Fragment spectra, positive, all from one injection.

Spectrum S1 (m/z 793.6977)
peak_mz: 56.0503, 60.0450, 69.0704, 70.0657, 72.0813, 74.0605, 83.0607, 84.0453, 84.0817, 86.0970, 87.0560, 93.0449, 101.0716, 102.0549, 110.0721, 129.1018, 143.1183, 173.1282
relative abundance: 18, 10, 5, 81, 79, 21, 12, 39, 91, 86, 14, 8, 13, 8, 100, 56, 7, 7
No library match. No confident formula. By mass alone: 143.1183 C7H15N2O+, 102.0549 C4H8NO2+, 101.0716 C4H9N2O+, 93.0449 C5H5N2+, 87.0560 C3H7N2O+, 86.0970 C5H12N+, 83.0607 C4H7N2+, 74.0605 C3H8NO+, 72.0813 C4H10N+, 70.0657 C4H8N+, 69.0704 C5H9+, 60.0450 C2H6NO+.

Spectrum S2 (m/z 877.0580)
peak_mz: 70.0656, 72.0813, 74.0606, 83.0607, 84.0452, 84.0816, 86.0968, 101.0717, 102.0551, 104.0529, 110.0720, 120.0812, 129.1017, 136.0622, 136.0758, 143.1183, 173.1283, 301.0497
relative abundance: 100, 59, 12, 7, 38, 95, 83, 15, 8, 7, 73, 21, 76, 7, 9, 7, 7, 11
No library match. No confident formula. By mass alone: 143.1183 C7H15N2O+, 136.0758 C8H10NO+, 102.0551 C4H8NO2+, 101.0717 C4H9N2O+, 86.0968 C5H12N+, 84.0816 C5H10N+, 84.0452 C4H6NO+, 83.0607 C4H7N2+, 74.0606 C3H8NO+, 72.0813 C4H10N+, 70.0656 C4H8N+.

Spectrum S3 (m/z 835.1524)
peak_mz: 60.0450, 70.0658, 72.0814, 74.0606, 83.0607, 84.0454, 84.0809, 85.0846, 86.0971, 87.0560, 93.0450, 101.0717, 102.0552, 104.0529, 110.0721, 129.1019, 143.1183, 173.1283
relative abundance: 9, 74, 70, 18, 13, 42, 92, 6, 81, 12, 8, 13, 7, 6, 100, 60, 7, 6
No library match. No confident formula. By mass alone: 143.1183 C7H15N2O+, 102.0552 C4H8NO2+, 101.0717 C4H9N2O+, 93.0450 C5H5N2+, 87.0560 C3H7N2O+, 86.0971 C5H12N+, 84.0809 C5H10N+, 83.0607 C4H7N2+, 74.0606 C3H8NO+, 72.0814 C4H10N+, 70.0658 C4H8N+, 60.0450 C2H6NO+.

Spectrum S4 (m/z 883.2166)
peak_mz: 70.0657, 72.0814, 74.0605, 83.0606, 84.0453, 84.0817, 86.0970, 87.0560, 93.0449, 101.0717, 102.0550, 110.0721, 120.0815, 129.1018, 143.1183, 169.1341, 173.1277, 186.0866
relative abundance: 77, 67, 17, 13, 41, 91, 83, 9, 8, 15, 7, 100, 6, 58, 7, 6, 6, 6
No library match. No confident formula. By mass alone: 169.1341 C9H17N2O+, 143.1183 C7H15N2O+, 102.0550 C4H8NO2+, 101.0717 C4H9N2O+, 93.0449 C5H5N2+, 87.0560 C3H7N2O+, 86.0970 C5H12N+, 83.0606 C4H7N2+, 74.0605 C3H8NO+, 72.0814 C4H10N+, 70.0657 C4H8N+.

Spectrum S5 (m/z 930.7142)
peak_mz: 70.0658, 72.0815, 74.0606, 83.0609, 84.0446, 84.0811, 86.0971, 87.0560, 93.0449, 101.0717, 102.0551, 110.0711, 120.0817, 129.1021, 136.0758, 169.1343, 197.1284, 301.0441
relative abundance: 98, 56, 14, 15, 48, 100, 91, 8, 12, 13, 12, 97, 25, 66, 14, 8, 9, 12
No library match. No confident formula. By mass alone: 169.1343 C9H17N2O+, 136.0758 C8H10NO+, 110.0711 C5H8N3+, 102.0551 C4H8NO2+, 101.0717 C4H9N2O+, 93.0449 C5H5N2+, 87.0560 C3H7N2O+, 86.0971 C5H12N+, 84.0811 C5H10N+, 84.0446 C4H6NO+, 83.0609 C4H7N2+, 74.0606 C3H8NO+, 72.0815 C4H10N+, 70.0658 C4H8N+.

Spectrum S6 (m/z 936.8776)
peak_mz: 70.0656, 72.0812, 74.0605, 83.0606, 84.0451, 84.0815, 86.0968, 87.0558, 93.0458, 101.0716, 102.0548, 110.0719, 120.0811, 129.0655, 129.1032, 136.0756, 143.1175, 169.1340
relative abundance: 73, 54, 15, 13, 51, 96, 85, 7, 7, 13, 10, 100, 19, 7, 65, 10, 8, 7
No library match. No confident formula. By mass alone: 169.1340 C9H17N2O+, 129.0655 C5H9N2O2+, 102.0548 C4H8NO2+, 101.0716 C4H9N2O+, 87.0558 C3H7N2O+, 86.0968 C5H12N+, 84.0815 C5H10N+, 84.0451 C4H6NO+, 83.0606 C4H7N2+, 74.0605 C3H8NO+, 72.0812 C4H10N+, 70.0656 C4H8N+.

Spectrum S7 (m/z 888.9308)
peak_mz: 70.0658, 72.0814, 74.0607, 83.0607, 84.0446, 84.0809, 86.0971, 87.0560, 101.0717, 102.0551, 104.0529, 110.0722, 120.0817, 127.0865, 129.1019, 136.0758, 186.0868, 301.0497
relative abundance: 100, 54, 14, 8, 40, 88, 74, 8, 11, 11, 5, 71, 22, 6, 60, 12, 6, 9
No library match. No confident formula. By mass alone: 136.0758 C8H10NO+, 102.0551 C4H8NO2+, 101.0717 C4H9N2O+, 87.0560 C3H7N2O+, 86.0971 C5H12N+, 84.0809 C5H10N+, 84.0446 C4H6NO+, 83.0607 C4H7N2+, 74.0607 C3H8NO+, 72.0814 C4H10N+, 70.0658 C4H8N+.

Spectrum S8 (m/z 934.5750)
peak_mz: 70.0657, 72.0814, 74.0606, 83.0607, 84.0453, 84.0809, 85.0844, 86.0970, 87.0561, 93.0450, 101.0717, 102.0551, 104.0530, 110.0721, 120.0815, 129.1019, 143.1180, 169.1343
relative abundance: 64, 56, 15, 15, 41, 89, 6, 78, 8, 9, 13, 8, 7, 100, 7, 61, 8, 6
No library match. No confident formula. By mass alone: 169.1343 C9H17N2O+, 143.1180 C7H15N2O+, 102.0551 C4H8NO2+, 101.0717 C4H9N2O+, 93.0450 C5H5N2+, 87.0561 C3H7N2O+, 86.0970 C5H12N+, 84.0809 C5H10N+, 83.0607 C4H7N2+, 74.0606 C3H8NO+, 72.0814 C4H10N+, 70.0657 C4H8N+.

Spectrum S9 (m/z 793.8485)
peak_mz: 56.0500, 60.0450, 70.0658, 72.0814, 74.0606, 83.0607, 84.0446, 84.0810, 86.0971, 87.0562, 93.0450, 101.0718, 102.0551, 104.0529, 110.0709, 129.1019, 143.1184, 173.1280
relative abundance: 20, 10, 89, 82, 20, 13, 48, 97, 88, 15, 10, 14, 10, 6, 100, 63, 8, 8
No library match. No confident formula. By mass alone: 143.1184 C7H15N2O+, 110.0709 C5H8N3+, 102.0551 C4H8NO2+, 101.0718 C4H9N2O+, 93.0450 C5H5N2+, 86.0971 C5H12N+, 84.0810 C5H10N+, 84.0446 C4H6NO+, 83.0607 C4H7N2+, 74.0606 C3H8NO+, 72.0814 C4H10N+, 70.0658 C4H8N+, 60.0450 C2H6NO+, 56.0500 C3H6N+.

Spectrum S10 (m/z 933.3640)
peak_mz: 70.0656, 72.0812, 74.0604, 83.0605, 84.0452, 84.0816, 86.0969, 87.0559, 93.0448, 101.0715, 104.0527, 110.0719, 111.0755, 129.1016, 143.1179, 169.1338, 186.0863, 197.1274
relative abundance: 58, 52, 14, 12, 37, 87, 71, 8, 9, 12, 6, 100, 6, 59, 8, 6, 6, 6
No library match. No confident formula. By mass alone: 169.1338 C9H17N2O+, 143.1179 C7H15N2O+, 101.0715 C4H9N2O+, 93.0448 C5H5N2+, 87.0559 C3H7N2O+, 86.0969 C5H12N+, 84.0816 C5H10N+, 84.0452 C4H6NO+, 83.0605 C4H7N2+, 74.0604 C3H8NO+, 72.0812 C4H10N+, 70.0656 C4H8N+.

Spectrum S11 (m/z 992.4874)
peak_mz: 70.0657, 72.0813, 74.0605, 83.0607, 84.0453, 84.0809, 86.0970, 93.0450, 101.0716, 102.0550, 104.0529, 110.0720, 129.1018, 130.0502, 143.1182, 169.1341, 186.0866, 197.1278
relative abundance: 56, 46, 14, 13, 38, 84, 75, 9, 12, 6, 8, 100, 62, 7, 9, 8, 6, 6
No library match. No confident formula. By mass alone: 169.1341 C9H17N2O+, 143.1182 C7H15N2O+, 130.0502 C5H8NO3+, 102.0550 C4H8NO2+, 101.0716 C4H9N2O+, 93.0450 C5H5N2+, 86.0970 C5H12N+, 84.0809 C5H10N+, 83.0607 C4H7N2+, 74.0605 C3H8NO+, 72.0813 C4H10N+, 70.0657 C4H8N+.

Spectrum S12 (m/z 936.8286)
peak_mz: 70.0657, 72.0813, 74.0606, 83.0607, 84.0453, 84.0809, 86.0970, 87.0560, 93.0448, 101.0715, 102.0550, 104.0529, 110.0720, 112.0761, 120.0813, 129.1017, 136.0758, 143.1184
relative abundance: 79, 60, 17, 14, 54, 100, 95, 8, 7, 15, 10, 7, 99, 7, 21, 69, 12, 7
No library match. No confident formula. By mass alone: 143.1184 C7H15N2O+, 136.0758 C8H10NO+, 112.0761 C6H10NO+, 102.0550 C4H8NO2+, 101.0715 C4H9N2O+, 93.0448 C5H5N2+, 87.0560 C3H7N2O+, 86.0970 C5H12N+, 84.0809 C5H10N+, 83.0607 C4H7N2+, 74.0606 C3H8NO+, 72.0813 C4H10N+, 70.0657 C4H8N+.

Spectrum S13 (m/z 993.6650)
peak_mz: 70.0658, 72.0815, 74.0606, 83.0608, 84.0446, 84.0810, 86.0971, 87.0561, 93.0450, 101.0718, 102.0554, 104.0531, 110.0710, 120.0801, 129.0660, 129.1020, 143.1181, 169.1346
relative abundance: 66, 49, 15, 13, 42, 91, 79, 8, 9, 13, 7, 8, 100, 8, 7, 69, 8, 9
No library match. No confident formula. By mass alone: 143.1181 C7H15N2O+, 129.0660 C5H9N2O2+, 110.0710 C5H8N3+, 102.0554 C4H8NO2+, 93.0450 C5H5N2+, 87.0561 C3H7N2O+, 86.0971 C5H12N+, 84.0810 C5H10N+, 84.0446 C4H6NO+, 83.0608 C4H7N2+, 74.0606 C3H8NO+, 72.0815 C4H10N+, 70.0658 C4H8N+.

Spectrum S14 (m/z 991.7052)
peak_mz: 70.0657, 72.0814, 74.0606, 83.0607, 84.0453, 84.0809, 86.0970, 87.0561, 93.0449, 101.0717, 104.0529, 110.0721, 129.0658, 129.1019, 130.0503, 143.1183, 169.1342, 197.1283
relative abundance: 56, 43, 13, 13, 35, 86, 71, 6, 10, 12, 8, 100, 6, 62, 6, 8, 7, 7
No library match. No confident formula. By mass alone: 169.1342 C9H17N2O+, 143.1183 C7H15N2O+, 130.0503 C5H8NO3+, 129.0658 C5H9N2O2+, 101.0717 C4H9N2O+, 93.0449 C5H5N2+, 87.0561 C3H7N2O+, 86.0970 C5H12N+, 84.0809 C5H10N+, 83.0607 C4H7N2+, 74.0606 C3H8NO+, 72.0814 C4H10N+, 70.0657 C4H8N+.

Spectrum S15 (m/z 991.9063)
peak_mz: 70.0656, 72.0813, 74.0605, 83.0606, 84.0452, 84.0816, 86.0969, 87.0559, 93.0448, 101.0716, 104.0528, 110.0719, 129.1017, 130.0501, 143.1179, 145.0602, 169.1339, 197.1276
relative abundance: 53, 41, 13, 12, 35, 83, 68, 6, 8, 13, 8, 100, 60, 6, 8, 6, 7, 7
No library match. No confident formula. By mass alone: 169.1339 C9H17N2O+, 145.0602 C5H9N2O3+, 143.1179 C7H15N2O+, 130.0501 C5H8NO3+, 101.0716 C4H9N2O+, 93.0448 C5H5N2+, 87.0559 C3H7N2O+, 86.0969 C5H12N+, 84.0816 C5H10N+, 84.0452 C4H6NO+, 83.0606 C4H7N2+, 74.0605 C3H8NO+, 72.0813 C4H10N+, 70.0656 C4H8N+.

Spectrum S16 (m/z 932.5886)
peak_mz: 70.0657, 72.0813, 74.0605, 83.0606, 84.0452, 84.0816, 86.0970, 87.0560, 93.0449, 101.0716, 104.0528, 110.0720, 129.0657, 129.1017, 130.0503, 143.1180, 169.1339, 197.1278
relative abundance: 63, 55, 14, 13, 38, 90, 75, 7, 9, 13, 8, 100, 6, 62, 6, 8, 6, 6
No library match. No confident formula. By mass alone: 169.1339 C9H17N2O+, 143.1180 C7H15N2O+, 130.0503 C5H8NO3+, 129.0657 C5H9N2O2+, 101.0716 C4H9N2O+, 93.0449 C5H5N2+, 87.0560 C3H7N2O+, 86.0970 C5H12N+, 84.0816 C5H10N+, 84.0452 C4H6NO+, 83.0606 C4H7N2+, 74.0605 C3H8NO+, 72.0813 C4H10N+, 70.0657 C4H8N+.

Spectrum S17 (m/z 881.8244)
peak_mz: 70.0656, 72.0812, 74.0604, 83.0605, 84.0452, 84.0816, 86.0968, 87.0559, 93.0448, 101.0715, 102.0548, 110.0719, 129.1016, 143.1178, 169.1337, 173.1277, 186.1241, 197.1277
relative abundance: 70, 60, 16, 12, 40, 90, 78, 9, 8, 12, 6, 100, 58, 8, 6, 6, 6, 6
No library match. No confident formula. By mass alone: 169.1337 C9H17N2O+, 102.0548 C4H8NO2+, 101.0715 C4H9N2O+, 93.0448 C5H5N2+, 87.0559 C3H7N2O+, 86.0968 C5H12N+, 84.0816 C5H10N+, 84.0452 C4H6NO+, 83.0605 C4H7N2+, 74.0604 C3H8NO+, 72.0812 C4H10N+, 70.0656 C4H8N+.

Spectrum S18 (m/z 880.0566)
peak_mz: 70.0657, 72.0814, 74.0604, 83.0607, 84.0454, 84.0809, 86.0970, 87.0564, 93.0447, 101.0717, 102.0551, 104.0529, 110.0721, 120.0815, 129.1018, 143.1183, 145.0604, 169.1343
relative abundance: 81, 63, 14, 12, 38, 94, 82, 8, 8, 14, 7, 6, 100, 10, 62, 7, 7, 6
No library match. No confident formula. By mass alone: 169.1343 C9H17N2O+, 145.0604 C5H9N2O3+, 143.1183 C7H15N2O+, 102.0551 C4H8NO2+, 101.0717 C4H9N2O+, 93.0447 C5H5N2+, 86.0970 C5H12N+, 84.0809 C5H10N+, 83.0607 C4H7N2+, 74.0604 C3H8NO+, 72.0814 C4H10N+, 70.0657 C4H8N+.

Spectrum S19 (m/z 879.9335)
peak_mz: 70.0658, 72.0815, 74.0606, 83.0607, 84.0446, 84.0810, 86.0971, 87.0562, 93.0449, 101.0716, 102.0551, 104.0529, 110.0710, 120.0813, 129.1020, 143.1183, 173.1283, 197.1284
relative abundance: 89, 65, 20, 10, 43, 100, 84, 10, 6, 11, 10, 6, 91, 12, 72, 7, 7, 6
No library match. No confident formula. By mass alone: 143.1183 C7H15N2O+, 110.0710 C5H8N3+, 102.0551 C4H8NO2+, 101.0716 C4H9N2O+, 93.0449 C5H5N2+, 86.0971 C5H12N+, 84.0810 C5H10N+, 84.0446 C4H6NO+, 83.0607 C4H7N2+, 74.0606 C3H8NO+, 72.0815 C4H10N+, 70.0658 C4H8N+.

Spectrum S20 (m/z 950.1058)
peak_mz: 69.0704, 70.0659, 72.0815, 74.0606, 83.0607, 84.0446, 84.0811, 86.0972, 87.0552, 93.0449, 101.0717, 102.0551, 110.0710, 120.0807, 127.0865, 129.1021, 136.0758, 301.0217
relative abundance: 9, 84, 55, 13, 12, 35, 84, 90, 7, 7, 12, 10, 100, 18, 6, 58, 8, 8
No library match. No confident formula. By mass alone: 136.0758 C8H10NO+, 110.0710 C5H8N3+, 102.0551 C4H8NO2+, 101.0717 C4H9N2O+, 93.0449 C5H5N2+, 87.0552 C3H7N2O+, 86.0972 C5H12N+, 84.0811 C5H10N+, 84.0446 C4H6NO+, 83.0607 C4H7N2+, 74.0606 C3H8NO+, 72.0815 C4H10N+, 70.0659 C4H8N+, 69.0704 C5H9+.

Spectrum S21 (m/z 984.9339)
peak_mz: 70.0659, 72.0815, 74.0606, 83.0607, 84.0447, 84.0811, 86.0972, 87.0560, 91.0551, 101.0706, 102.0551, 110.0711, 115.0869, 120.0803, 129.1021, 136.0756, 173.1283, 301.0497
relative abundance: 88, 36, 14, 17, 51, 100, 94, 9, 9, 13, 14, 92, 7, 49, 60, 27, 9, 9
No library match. No confident formula. By mass alone: 115.0869 C5H11N2O+, 110.0711 C5H8N3+, 102.0551 C4H8NO2+, 101.0706 C4H9N2O+, 91.0551 C7H7+, 87.0560 C3H7N2O+, 86.0972 C5H12N+, 84.0811 C5H10N+, 84.0447 C4H6NO+, 83.0607 C4H7N2+, 74.0606 C3H8NO+, 72.0815 C4H10N+, 70.0659 C4H8N+.

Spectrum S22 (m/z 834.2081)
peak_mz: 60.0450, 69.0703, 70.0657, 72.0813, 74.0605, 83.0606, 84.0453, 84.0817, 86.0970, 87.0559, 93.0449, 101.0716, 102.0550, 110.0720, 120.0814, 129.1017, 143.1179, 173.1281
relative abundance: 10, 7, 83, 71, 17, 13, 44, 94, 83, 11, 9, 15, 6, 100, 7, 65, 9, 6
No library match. No confident formula. By mass alone: 143.1179 C7H15N2O+, 102.0550 C4H8NO2+, 101.0716 C4H9N2O+, 93.0449 C5H5N2+, 87.0559 C3H7N2O+, 86.0970 C5H12N+, 84.0453 C4H6NO+, 83.0606 C4H7N2+, 74.0605 C3H8NO+, 72.0813 C4H10N+, 70.0657 C4H8N+, 69.0703 C5H9+, 60.0450 C2H6NO+.

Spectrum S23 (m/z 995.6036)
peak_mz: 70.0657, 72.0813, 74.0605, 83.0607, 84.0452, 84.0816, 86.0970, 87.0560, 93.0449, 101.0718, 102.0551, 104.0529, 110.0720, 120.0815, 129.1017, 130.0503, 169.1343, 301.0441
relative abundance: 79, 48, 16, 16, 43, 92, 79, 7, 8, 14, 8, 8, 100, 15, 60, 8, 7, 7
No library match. No confident formula. By mass alone: 169.1343 C9H17N2O+, 130.0503 C5H8NO3+, 102.0551 C4H8NO2+, 101.0718 C4H9N2O+, 93.0449 C5H5N2+, 87.0560 C3H7N2O+, 86.0970 C5H12N+, 84.0452 C4H6NO+, 83.0607 C4H7N2+, 74.0605 C3H8NO+, 72.0813 C4H10N+, 70.0657 C4H8N+.

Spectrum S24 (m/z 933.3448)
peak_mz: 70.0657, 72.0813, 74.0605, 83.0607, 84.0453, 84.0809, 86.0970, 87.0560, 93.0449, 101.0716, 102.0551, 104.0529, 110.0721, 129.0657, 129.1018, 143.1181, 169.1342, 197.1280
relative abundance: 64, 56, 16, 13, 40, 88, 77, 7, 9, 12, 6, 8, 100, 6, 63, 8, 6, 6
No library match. No confident formula. By mass alone: 169.1342 C9H17N2O+, 143.1181 C7H15N2O+, 129.0657 C5H9N2O2+, 102.0551 C4H8NO2+, 101.0716 C4H9N2O+, 93.0449 C5H5N2+, 87.0560 C3H7N2O+, 86.0970 C5H12N+, 84.0809 C5H10N+, 83.0607 C4H7N2+, 74.0605 C3H8NO+, 72.0813 C4H10N+, 70.0657 C4H8N+.

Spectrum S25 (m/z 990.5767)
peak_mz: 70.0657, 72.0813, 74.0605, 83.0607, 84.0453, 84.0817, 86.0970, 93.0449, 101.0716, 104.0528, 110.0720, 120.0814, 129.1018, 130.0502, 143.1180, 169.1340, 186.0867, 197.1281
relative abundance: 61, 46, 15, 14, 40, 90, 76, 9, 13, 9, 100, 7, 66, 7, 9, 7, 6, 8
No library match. No confident formula. By mass alone: 169.1340 C9H17N2O+, 143.1180 C7H15N2O+, 130.0502 C5H8NO3+, 101.0716 C4H9N2O+, 93.0449 C5H5N2+, 86.0970 C5H12N+, 84.0453 C4H6NO+, 83.0607 C4H7N2+, 74.0605 C3H8NO+, 72.0813 C4H10N+, 70.0657 C4H8N+.

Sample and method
Source given for the study: Rattus norvegicus
Instrument: Thermo Q Exactive HF-X Orbitrap
Method: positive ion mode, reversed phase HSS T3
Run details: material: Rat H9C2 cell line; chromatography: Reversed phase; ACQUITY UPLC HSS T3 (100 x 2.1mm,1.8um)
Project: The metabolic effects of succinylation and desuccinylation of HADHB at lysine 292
